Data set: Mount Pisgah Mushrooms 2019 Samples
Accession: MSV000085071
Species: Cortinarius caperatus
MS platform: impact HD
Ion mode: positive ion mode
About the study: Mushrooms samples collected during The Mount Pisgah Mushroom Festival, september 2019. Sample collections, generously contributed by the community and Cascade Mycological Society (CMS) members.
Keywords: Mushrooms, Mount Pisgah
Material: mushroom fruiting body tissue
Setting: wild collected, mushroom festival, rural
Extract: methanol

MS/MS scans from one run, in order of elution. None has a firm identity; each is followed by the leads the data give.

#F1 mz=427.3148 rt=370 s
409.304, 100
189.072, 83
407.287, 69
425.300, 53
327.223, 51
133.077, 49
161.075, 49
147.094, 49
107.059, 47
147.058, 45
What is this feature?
Precursor loses H2O to 409.304.

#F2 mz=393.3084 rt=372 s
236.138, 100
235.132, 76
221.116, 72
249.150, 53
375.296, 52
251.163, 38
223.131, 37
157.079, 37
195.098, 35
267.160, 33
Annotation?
Precursor loses H2O to 375.296.

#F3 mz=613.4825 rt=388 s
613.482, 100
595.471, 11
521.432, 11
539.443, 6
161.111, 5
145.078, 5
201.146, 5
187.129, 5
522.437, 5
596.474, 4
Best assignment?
Precursor loses H2O to 595.471.

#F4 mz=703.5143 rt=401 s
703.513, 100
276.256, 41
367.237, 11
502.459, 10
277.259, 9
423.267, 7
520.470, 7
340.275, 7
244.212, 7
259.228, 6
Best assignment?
Best ion formula, uncertain: C38H73NO8P+. What was isolated is the M+1 isotope of that ion.

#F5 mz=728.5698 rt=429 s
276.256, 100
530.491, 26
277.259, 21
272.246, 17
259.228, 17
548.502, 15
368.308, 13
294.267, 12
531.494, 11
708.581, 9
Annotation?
Best ion formula, uncertain: C41H78NO9+. A better scan would help confirm this.

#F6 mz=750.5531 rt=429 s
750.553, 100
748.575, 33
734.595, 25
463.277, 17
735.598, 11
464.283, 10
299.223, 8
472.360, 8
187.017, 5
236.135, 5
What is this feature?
Best ion formula, uncertain: C43H76NO9+. A better scan would help confirm this.

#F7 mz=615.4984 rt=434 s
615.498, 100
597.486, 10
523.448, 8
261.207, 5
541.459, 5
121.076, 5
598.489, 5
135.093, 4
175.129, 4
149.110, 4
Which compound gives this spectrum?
Precursor loses H2O to 597.486. Low-mass fragments fit 121.076 C7H9N2+.

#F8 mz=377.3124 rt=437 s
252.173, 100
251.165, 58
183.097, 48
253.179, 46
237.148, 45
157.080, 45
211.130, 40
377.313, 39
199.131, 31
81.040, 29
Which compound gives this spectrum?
No confident match or formula.

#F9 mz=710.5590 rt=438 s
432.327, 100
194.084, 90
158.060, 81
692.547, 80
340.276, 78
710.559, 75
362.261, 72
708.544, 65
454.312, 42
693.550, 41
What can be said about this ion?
Best ion formula, uncertain: C41H76NO8+. A better scan would help confirm this.

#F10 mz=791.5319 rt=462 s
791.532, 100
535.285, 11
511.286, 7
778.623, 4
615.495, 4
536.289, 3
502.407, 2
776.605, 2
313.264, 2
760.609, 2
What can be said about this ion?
Best ion formula, uncertain: C45H75O11+. This ion alone may not settle the call.

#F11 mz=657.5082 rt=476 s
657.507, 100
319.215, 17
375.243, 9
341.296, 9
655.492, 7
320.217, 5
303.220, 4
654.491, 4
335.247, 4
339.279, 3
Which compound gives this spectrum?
Best ion formula, uncertain: C39H70NaO6+. The call may need more than this one scan.

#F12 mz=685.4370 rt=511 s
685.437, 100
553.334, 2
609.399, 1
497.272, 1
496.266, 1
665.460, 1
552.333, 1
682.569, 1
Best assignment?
Best ion formula, uncertain: C42H63NaO4P+. This ion alone may not settle the call.

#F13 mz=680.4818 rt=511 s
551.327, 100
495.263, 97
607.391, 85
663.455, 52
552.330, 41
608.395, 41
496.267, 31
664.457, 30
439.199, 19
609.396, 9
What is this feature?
Likely Tris(2,4-di-tert-butylphenyl)phosphate, CC(C)(C)c1ccc(OP(=O)(Oc2ccc(C(C)(C)C)cc2C(C)(C)C)Oc2ccc(C(C)(C)C)cc2C(C)(C)C)c(C(C)(C)C)c1 (C42H63O4P, [M+NH4]+).

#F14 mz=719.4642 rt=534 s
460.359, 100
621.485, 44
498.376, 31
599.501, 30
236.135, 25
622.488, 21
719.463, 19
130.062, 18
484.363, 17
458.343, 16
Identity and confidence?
Best ion formula, uncertain: C39H69NaO8P+. A better scan would help confirm this.

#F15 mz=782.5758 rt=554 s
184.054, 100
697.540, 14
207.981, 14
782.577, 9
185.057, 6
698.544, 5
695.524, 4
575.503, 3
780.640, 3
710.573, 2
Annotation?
Best ion formula, uncertain: C44H81NO8P+. This ion alone may not settle the call.

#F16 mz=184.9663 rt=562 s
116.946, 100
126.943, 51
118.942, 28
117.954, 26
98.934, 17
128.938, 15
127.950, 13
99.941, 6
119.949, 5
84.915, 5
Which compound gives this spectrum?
Likely inorganic or metal-containing ion. Confidence 0.80.
